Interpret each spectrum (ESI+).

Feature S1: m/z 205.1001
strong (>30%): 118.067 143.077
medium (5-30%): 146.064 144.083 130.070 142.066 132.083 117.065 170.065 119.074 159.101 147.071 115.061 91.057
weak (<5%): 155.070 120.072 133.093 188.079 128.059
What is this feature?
C11H13N2O2+; most likely C11H12N2O2 as [M+H]+. No structure assigned. (p = 0.79). It comes off at 81 s.
Ranked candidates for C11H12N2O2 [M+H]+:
Tryptophan, NC(Cc1c[nH]c2ccccc12)C(=O)O: 0.21
none of these: 0.79
Peaks:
117.065 C4H9N2O2+ (loss of C7H4)
118.067 C8H8N+ (loss of C3H5NO2)
142.066 C10H8N+ (loss of CH5NO2)

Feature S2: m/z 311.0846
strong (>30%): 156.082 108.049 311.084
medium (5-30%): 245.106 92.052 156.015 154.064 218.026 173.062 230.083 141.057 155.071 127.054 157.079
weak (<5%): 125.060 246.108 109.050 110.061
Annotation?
Tentatively Sulfadimethoxine, COc1cc(NS(=O)(=O)c2ccc(N)cc2)nc(OC)n1 (C12H14N4O4S, [M+H]+). Likely class: Benzene and substituted derivatives. (p = 0.63). It comes off at 183 s.
Ranked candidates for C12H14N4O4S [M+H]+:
Sulfadimethoxine, COc1cc(NS(=O)(=O)c2ccc(N)cc2)nc(OC)n1: 0.63
Sulfadoxine, COc1ncnc(NS(=O)(=O)c2ccc(N)cc2)c1OC: 0.16
sulphamoprine, COc1cc(OC)nc(NS(=O)(=O)c2ccc(N)cc2)n1: 0.14
none of these: 0.07
Peaks:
92.052 C3H10NS+
108.049 C3H10NOS+
125.060 C7H9O2+
127.054 C10H7+
141.057 C7H9O3+
155.071 C8H11O3+
156.082 C11H10N+
173.062 C8H13O2S+
218.026 C11H8NO2S+ (loss of CH7N3O2)
245.106 C12H13N4O2+ (loss of H2O2S)
311.084 precursor

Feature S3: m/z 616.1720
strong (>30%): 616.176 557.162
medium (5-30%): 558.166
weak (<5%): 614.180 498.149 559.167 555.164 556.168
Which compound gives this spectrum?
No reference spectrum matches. Formula candidates: C29H30NO14+ 0.11. It comes off at 289 s.

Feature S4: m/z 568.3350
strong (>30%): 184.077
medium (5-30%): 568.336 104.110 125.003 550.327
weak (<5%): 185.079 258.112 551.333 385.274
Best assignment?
Probably LPC 22:6, C30H50NO7P, as [M+H]+. (p = 0.86). It comes off at 313 s.
Peaks:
184.077 C12H10NO+
550.327 C30H49NO6P+ (loss of H2O)
568.336 precursor

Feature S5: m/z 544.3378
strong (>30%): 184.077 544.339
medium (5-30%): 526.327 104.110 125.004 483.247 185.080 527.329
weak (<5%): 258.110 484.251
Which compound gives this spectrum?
Probably LPC 20:4, C28H50NO7P, as [M+H]+. (p = 0.88). It comes off at 314 s.
Peaks:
184.077 C12H10NO+
526.327 C28H49NO6P+ (loss of H2O)
544.339 precursor

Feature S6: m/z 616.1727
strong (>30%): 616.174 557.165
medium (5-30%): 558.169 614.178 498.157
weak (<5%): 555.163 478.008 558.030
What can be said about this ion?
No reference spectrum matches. Formula candidates: C29H30NO14+ 0.10. It comes off at 375 s.

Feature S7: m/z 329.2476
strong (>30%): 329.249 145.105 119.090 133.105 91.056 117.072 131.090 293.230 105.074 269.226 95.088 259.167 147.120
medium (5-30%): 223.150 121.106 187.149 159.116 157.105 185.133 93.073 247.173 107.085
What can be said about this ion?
Best ion formula, uncertain: C22H33O2+. Much of the strong signal is not assigned to this ion. It comes off at 410 s.

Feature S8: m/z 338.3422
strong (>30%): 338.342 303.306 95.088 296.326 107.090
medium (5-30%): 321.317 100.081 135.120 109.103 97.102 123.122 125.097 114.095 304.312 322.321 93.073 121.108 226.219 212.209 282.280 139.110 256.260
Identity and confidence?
Probably FA 22:1 amide, C22H43NO, as [M+H]+. It comes off at 482 s.

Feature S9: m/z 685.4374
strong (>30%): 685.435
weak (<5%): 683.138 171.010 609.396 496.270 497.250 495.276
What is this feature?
The ion is C42H63NaO4P+. This ion alone may not settle the call. It comes off at 498 s.

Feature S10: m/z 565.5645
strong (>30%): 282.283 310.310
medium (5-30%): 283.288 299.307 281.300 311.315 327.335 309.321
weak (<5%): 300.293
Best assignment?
Likely N-[2-(hexadecanoylamino)ethyl]octadecanamide, CCCCCCCCCCCCCCCCCC(=O)NCCNC(=O)CCCCCCCCCCCCCCC or a close isomer (C36H72N2O2, [M+H]+). Likely class: Fatty Acyls. (p = 0.73). It comes off at 511 s.
Ranked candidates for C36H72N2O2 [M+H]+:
N-[2-(hexadecanoylamino)ethyl]octadecanamide, CCCCCCCCCCCCCCCCCC(=O)NCCNC(=O)CCCCCCCCCCCCCCC: 0.73
none of these: 0.27
Peaks:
282.283 C18H36NO+
299.307 C18H39N2O+
300.293 C18H38NO2+
310.310 C20H40NO+
327.335 C20H43N2O+

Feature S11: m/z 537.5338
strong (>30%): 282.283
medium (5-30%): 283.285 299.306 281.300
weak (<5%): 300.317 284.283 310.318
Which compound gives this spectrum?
Tentatively N-[2-(hexadecanoylamino)ethyl]hexadecanamide, CCCCCCCCCCCCCCCC(=O)NCCNC(=O)CCCCCCCCCCCCCCC or a related isomer (C34H68N2O2, [M+H]+). Likely class: Fatty Acyls. (p = 0.67). It comes off at 515 s.
Ranked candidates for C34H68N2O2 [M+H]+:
N-[2-(hexadecanoylamino)ethyl]hexadecanamide, CCCCCCCCCCCCCCCC(=O)NCCNC(=O)CCCCCCCCCCCCCCC: 0.67
none of these: 0.33
Peaks:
282.283 C18H36NO+
299.306 C18H39N2O+

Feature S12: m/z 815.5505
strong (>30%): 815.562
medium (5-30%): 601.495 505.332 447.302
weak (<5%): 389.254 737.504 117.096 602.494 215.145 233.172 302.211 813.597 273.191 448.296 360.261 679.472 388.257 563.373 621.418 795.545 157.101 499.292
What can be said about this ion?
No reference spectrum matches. No formula scored well. Precursor loses HF to 795.545, C6H6 to 737.504. It comes off at 516 s.

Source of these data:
Mass spectrometer: micrOTOF-Q II
Preparation in this study: Heart tissue extracted into aqueous and organic phases; analysed by LC-MS on a micrOTOF-Q II.
Run type: pooled QC
Project: Determinants of Chagas disease progression
